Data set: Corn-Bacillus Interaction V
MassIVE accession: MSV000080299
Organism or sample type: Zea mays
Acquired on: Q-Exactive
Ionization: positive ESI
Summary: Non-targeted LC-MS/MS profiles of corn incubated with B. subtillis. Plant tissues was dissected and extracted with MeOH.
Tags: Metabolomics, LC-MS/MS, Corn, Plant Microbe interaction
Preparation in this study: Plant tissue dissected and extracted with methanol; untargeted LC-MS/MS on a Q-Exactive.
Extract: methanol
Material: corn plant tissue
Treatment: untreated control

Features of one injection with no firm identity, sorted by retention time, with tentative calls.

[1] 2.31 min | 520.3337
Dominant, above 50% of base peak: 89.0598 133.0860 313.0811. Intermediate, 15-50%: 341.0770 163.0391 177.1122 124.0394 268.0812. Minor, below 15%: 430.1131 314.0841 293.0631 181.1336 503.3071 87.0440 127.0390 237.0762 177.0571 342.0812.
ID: [M+NH4]+ of C22H46O12, probably undecaethylene glycol, OCCOCCOCCOCCOCCOCCOCCOCCOCCOCCOCCO. This scan alone may not settle the call.
Structure candidates for C22H46O12 [M+NH4]+, most likely first: undecaethylene glycol, OCCOCCOCCOCCOCCOCCOCCOCCOCCOCCOCCO: 72% | CCOC(O)COCCOCCOCCOCCOCCOCCOCCOCCOCCO: 3% | other: 25%
Assigned peaks: 87.0440 C4H7O2+ | 89.0598 C4H9O2+ | 127.0390 C6H7O3+ | 133.0860 C6H13O3+ | 163.0391 C9H7O3+ | 177.1122 C8H17O4+ | 237.0762 C12H13O5+ | 503.3071 C22H47O12+ loss of NH3

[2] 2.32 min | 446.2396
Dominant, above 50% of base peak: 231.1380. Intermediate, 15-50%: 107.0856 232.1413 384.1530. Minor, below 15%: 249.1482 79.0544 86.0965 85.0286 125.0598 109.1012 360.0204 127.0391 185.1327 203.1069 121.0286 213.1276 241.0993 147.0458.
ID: Ion C21H36NO9+, likely [M+NH4]+ of C21H32O9; structure open.
Assigned peaks: 79.0544 C6H7+ | 85.0286 C4H5O2+ | 107.0856 C8H11+ | 109.1012 C8H13+ | 125.0598 C7H9O2+ | 127.0391 C6H7O3+ | 185.1327 C14H17+ | 231.1380 C15H19O2+ | 249.1482 C15H21O3+

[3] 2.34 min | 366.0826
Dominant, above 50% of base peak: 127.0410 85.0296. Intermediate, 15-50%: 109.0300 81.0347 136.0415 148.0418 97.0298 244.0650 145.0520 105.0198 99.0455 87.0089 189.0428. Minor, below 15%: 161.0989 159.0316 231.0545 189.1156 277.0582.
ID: Composition C16H16NO9+; not identified further. This ion alone may not settle the call.

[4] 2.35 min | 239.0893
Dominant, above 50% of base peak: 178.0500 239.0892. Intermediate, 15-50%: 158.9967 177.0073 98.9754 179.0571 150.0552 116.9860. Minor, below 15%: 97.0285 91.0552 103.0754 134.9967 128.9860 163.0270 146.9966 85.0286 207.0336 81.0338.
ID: Composition C10H16NaO5+; not identified further. This ion alone may not settle the call. Much of the strong signal is not assigned to this ion.

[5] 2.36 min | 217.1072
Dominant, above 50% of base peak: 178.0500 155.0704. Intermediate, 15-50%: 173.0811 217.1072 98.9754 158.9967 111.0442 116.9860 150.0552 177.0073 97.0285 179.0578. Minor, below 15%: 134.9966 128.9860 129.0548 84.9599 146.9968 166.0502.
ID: Composition C10H17O5+; not identified further. This ion alone may not settle the call. Much of the strong signal is not assigned to this ion.

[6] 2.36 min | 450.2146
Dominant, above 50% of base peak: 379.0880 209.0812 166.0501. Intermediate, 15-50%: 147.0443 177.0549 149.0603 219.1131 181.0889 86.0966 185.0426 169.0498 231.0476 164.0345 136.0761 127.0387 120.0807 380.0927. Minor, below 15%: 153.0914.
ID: Composition C23H32NO8+; not identified further.
Assigned peaks: 127.0387 C6H7O3+ | 147.0443 C9H7O2+ | 149.0603 C9H9O2+ | 153.0914 C9H13O2+ | 164.0345 C8H6NO3+ | 166.0501 C8H8NO3+ | 169.0498 C8H9O4+ | 177.0549 C10H9O3+ | 181.0889 C13H11N+• | 209.0812 C11H13O4+

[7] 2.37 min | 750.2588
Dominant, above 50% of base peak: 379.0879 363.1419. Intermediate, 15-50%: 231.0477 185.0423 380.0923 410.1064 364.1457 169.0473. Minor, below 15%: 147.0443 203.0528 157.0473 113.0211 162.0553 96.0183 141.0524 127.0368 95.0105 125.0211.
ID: Tentative formulas, best first: C33H45NNaO17+, score 0.29. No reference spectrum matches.

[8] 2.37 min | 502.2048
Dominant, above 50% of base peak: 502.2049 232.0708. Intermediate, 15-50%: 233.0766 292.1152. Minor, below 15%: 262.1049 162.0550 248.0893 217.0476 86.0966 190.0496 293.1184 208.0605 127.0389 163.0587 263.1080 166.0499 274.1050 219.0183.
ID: Ion C24H33NNaO9+, likely [M+Na]+ of C24H33NO9; structure open.
Structure candidates for C24H33NO9 [M+Na]+, most likely first: COc1cc(C(NCCO)C(CO)Oc2c(OC)cc(C=CCO)cc2OC)cc(OC)c1O (in silico): 20% | other: 80%
Assigned peaks: 86.0966 C5H12N+ | 162.0550 C9H8NO2+ | 190.0496 C10H8NO3+ | 208.0605 C10H10NO4+ | 217.0476 C10H10NaO4+ | 232.0708 C11H13NaO4+• | 248.0893 C11H15NNaO4+ | 262.1049 C12H17NNaO4+ | 292.1152 C13H19NNaO5+ | 502.2049 C24H33NNaO9+ precursor

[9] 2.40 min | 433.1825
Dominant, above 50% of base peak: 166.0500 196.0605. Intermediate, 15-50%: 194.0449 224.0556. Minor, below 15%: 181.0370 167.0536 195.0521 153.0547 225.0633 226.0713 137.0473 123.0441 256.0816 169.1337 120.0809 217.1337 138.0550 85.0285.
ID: Ion C18H29N2O10+, likely [M+NH4]+ of C18H25NO10; structure open.
Assigned peaks: 123.0441 C7H7O2+ | 153.0547 C8H9O3+ | 166.0500 C8H8NO3+ | 181.0370 C8H7NO4+• | 194.0449 C9H8NO4+ | 196.0605 C9H10NO4+ | 224.0556 C10H10NO5+ | 226.0713 C10H12NO5+

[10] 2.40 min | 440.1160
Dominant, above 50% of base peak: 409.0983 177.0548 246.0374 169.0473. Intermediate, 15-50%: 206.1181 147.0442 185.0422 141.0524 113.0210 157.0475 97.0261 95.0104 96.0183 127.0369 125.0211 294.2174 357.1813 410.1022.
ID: Ion C17H23NNaO11+, likely [M+Na]+ of C17H23NO11; structure open.
Assigned peaks: 95.0104 C3H4NaO2+ | 97.0261 C3H6NaO2+ | 113.0210 C3H6NaO3+ | 125.0211 C4H6NaO3+ | 127.0369 C4H8NaO3+ | 141.0524 C5H10NaO3+ | 147.0442 C9H7O2+ | 157.0475 C5H10NaO4+ | 169.0473 C6H10NaO4+ | 177.0548 C10H9O3+ | 185.0422 C6H10NaO5+ | 206.1181 C12H16NO2+ | 246.0374 C10H9NNaO5+ | 409.0983 C16H20NNaO10+•

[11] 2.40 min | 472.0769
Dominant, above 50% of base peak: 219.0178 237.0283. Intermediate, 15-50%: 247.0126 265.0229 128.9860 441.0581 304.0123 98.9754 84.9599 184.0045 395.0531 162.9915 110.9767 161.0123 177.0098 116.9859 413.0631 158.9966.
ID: Likely metal adduct ion.

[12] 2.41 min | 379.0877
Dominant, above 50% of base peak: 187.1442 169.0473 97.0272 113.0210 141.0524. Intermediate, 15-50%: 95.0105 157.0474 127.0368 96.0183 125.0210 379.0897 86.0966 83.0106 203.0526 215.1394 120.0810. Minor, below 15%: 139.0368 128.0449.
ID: Small ions: 120.0810 C8H10N+, 86.0966 C5H12N+. No formula scored well. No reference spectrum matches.

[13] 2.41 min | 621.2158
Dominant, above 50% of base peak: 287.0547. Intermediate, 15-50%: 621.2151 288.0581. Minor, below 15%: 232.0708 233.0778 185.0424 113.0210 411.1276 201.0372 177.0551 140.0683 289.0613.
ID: Ion C28H38NaO14+, likely [M+Na]+ of C28H38O14; structure open.
Structure candidates for C28H38O14 [M+Na]+, most likely first: COc1cc(C(O)C(COC2OC(CO)C(O)C(O)C2O)Oc2c(OC)cc(CC=CO)cc2OC)cc(OC)c1O: 10% | COc1cc(C(OC2OC(CO)C(O)C(O)C2O)C(CO)Oc2c(OC)cc(C=CCO)cc2OC)cc(OC)c1O: 9% | COc1cc(C=CCO)cc(OC)c1OC(CO)C(O)c1cc(OC)c(OC2OC(CO)C(O)C(O)C2O)c(OC)c1: 4% | other: 77%
Assigned peaks: 185.0424 C6H10NaO5+ | 232.0708 C11H13NaO4+• | 233.0778 C11H14NaO4+ | 287.0547 C15H11O6+ | 621.2151 C28H38NaO14+ precursor

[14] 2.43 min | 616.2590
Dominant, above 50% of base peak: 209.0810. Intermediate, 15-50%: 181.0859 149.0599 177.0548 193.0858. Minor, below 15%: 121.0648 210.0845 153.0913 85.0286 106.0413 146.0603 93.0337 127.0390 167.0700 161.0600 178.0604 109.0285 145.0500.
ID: Tentatively COc1cc(C(O)C(COC2OC(CO)C(O)C(O)C2O)Oc2c(OC)cc(C=CCO)cc2OC)cc(OC)c1O or a related isomer (C28H38O14, [M+NH4]+).
Structure candidates for C28H38O14 [M+NH4]+, most likely first: COc1cc(C(O)C(COC2OC(CO)C(O)C(O)C2O)Oc2c(OC)cc(C=CCO)cc2OC)cc(OC)c1O: 7% | COc1cc(C=CCO)cc(OC)c1OC(CO)C(O)c1cc(OC)c(OC2OC(CO)C(O)C(O)C2O)c(OC)c1: 4% | COc1cc(C(O)C(COC2C(O)OC(CO)C(O)C2O)Oc2c(OC)cc(C=CCO)cc2OC)cc(OC)c1O: 3% | other: 86%
Assigned peaks: 85.0286 C4H5O2+ | 93.0337 C6H5O+ | 109.0285 C6H5O2+ | 121.0648 C8H9O+ | 127.0390 C6H7O3+ | 145.0500 C6H9O4+ | 149.0599 C9H9O2+ | 153.0913 C9H13O2+ | 161.0600 C10H9O2+ | 167.0700 C9H11O3+ | 177.0548 C10H9O3+ | 181.0859 C10H13O3+ | 193.0858 C11H13O3+ | 209.0810 C11H13O4+

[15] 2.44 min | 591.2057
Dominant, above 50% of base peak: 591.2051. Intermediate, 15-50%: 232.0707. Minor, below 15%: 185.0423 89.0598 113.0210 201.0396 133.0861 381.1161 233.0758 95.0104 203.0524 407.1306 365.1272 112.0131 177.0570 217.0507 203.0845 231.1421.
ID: Ion C27H36NaO13+, likely [M+Na]+ of C27H36O13; structure open.
Structure candidates for C27H36O13 [M+Na]+, most likely first: Citrusin B, COc1cc(C(O)C(CO)Oc2c(OC)cc(C=CCO)cc2OC)ccc1OC1OC(CO)C(O)C(O)C1O: 6% | COc1cc(C(O)C(COC2OC(CO)C(O)C(O)C2O)Oc2c(OC)cc(C=CCO)cc2OC)ccc1O: 5% | Guaiacylglycerol beta-sinapyl ether 7-O-glucoside, COc1cc(C(OC2OC(CO)C(O)C(O)C2O)C(CO)Oc2c(OC)cc(C=CCO)cc2OC)ccc1O: 5% | other: 84%
Assigned peaks: 89.0598 C4H9O2+ | 95.0104 C3H4NaO2+ | 113.0210 C3H6NaO3+ | 133.0861 C6H13O3+ | 185.0423 C6H10NaO5+ | 201.0396 C8H9O6+ | 203.0524 C6H12NaO6+ | 217.0507 C12H9O4+ | 232.0707 C11H13NaO4+• | 365.1272 C11H25O13+ | 407.1306 C18H24NaO9+ | 591.2051 C27H36NaO13+ precursor

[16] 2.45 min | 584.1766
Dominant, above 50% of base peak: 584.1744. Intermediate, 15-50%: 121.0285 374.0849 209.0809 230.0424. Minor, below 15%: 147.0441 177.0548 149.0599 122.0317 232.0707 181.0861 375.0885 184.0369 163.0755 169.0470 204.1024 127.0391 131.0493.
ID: No formula scored well. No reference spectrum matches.

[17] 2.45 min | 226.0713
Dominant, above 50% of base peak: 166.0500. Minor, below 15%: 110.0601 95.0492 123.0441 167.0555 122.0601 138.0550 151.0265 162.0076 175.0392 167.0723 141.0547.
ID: Tentatively HDMBOA, COc1ccc2c(c1)OC(O)C(=O)N2OC (C10H11NO5, [M+H]+).
Structure candidates for C10H11NO5 [M+H]+, most likely first: HDMBOA, COc1ccc2c(c1)OC(O)C(=O)N2OC: 66% | 4-hydroxy-2,7-dimethoxy-1,4-benzoxazin-3-one, COc1ccc2c(c1)OC(OC)C(=O)N2O: 4% | COC(=O)C(=O)Nc1cc(OC)ccc1O (in silico): 3% | other: 27%
Assigned peaks: 95.0492 C6H7O+ | 110.0601 C6H8NO+ | 122.0601 C7H8NO+ | 123.0441 C7H7O2+ | 138.0550 C7H8NO2+ loss of C3H4O3 | 166.0500 C8H8NO3+ loss of C2H4O2

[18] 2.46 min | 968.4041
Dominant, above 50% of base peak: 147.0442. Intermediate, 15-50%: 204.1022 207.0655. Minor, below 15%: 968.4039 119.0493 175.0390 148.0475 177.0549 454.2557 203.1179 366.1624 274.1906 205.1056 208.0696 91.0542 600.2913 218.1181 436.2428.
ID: Best ion formula, uncertain: C48H62N3O18+.
Assigned peaks: 119.0493 C8H7O+ | 147.0442 C9H7O2+ | 175.0390 C10H7O3+ | 177.0549 C10H9O3+ | 203.1179 C12H15N2O+ | 204.1022 C12H14NO2+ | 207.0655 C11H11O4+ | 274.1906 C16H24N3O+ | 968.4039 C48H62N3O18+ precursor

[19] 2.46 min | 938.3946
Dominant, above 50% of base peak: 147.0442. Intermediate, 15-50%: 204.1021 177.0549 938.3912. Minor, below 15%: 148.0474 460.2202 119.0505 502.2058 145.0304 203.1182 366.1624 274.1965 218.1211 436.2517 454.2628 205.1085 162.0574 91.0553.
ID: Best ion formula, uncertain: C47H60N3O17+.
Assigned peaks: 147.0442 C9H7O2+ | 177.0549 C10H9O3+ | 203.1182 C12H15N2O+ | 204.1021 C12H14NO2+ | 460.2202 C21H34NO10+ | 938.3912 C47H60N3O17+ precursor

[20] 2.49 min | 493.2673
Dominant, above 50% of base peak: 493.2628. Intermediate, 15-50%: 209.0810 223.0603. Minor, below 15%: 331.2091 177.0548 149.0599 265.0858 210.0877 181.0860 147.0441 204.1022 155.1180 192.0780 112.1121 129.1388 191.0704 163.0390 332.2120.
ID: Small ions: 129.1388 C7H17N2+, 112.1121 C7H14N+. No formula scored well. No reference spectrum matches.

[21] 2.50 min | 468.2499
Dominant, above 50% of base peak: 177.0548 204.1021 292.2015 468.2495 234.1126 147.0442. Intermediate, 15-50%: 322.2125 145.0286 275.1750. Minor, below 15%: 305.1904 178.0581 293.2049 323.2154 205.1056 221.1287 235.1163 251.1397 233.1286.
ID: Tentatively COc1cc(C=CC(=O)NCCCCN(CCCN)C(=O)C=Cc2ccc(O)cc2)ccc1O or a related isomer (C26H33N3O5, [M+H]+). Likely class: Cinnamic acids and derivatives.
Structure candidates for C26H33N3O5 [M+H]+, most likely first: COc1cc(C=CC(=O)NCCCCN(CCCN)C(=O)C=Cc2ccc(O)cc2)ccc1O: 12% | COc1cc(C=CC(=O)NCCCCNCCCNC(=O)C=Cc2ccc(O)cc2)ccc1O: 11% | COc1cc(C=CC(=O)N(CCCCN)CCCNC(=O)C=Cc2ccc(O)cc2)ccc1O: 10% | COc1cc(C=CC(=O)NCCCNCCCCNC(=O)C=Cc2ccc(O)cc2)ccc1O: 5% | other: 62%
Assigned peaks: 145.0286 C9H5O2+ | 147.0442 C9H7O2+ | 177.0548 C10H9O3+ | 204.1021 C12H14NO2+ | 221.1287 C12H17N2O2+ | 233.1286 C13H17N2O2+ | 234.1126 C13H16NO3+ | 251.1397 C13H19N2O3+ | 275.1750 C16H23N2O2+ | 292.2015 C16H26N3O2+ | 305.1904 C22H25O+ | 322.2125 C17H28N3O3+ | 468.2495 C26H34N3O5+ precursor

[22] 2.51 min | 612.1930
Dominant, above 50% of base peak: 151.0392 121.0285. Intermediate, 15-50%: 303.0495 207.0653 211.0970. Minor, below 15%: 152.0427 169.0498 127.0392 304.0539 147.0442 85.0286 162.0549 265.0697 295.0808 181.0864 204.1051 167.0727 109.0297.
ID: Tentatively COc1cc2ccc1OC1OC(COC(=O)c3ccc(cc3)OC3OC(COC2=O)C(O)C(O)C3O)C(O)C(O)C1O or a related isomer (C27H30O15, [M+NH4]+).
Structure candidates for C27H30O15 [M+NH4]+, most likely first: COc1cc2ccc1OC1OC(COC(=O)c3ccc(cc3)OC3OC(COC2=O)C(O)C(O)C3O)C(O)C(O)C1O: 69% | other: 31%
Assigned peaks: 85.0286 C4H5O2+ | 121.0285 C7H5O2+ | 127.0392 C6H7O3+ | 147.0442 C9H7O2+ | 151.0392 C8H7O3+ | 162.0549 C9H8NO2+ | 169.0498 C8H9O4+ | 181.0864 C10H13O3+ | 207.0653 C11H11O4+ | 211.0970 C11H15O4+ | 265.0697 C13H13O6+ | 295.0808 C14H15O7+ | 303.0495 C15H11O7+

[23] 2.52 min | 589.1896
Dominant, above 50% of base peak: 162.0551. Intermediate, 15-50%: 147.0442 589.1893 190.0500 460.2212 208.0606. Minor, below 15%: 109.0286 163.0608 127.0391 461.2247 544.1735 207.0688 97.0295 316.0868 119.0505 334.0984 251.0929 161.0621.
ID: Best ion formula, uncertain: C27H34NaO13+. This scan alone may not settle the call. Much of the strong signal is not assigned to this ion.

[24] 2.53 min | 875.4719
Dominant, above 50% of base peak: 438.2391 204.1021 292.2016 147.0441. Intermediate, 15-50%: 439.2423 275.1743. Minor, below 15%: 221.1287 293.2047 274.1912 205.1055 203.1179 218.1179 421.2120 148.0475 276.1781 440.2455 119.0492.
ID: Best ion formula, uncertain: C50H63N6O8+.
Assigned peaks: 147.0441 C9H7O2+ | 203.1179 C12H15N2O+ | 204.1021 C12H14NO2+ | 218.1179 C13H16NO2+ | 221.1287 C12H17N2O2+ | 274.1912 C16H24N3O+ | 292.2016 C16H26N3O2+ | 438.2391 C25H32N3O4+

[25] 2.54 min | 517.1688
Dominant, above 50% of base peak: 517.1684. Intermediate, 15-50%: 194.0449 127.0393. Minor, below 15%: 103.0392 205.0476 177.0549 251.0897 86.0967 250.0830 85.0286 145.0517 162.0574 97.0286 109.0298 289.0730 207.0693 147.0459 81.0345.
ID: Small ions: 127.0393 C6H7O3+, 103.0392 C4H7O3+, 86.0967 C5H12N+, 85.0286 C4H5O2+, 81.0345 C5H5O+. No formula scored well. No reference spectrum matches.
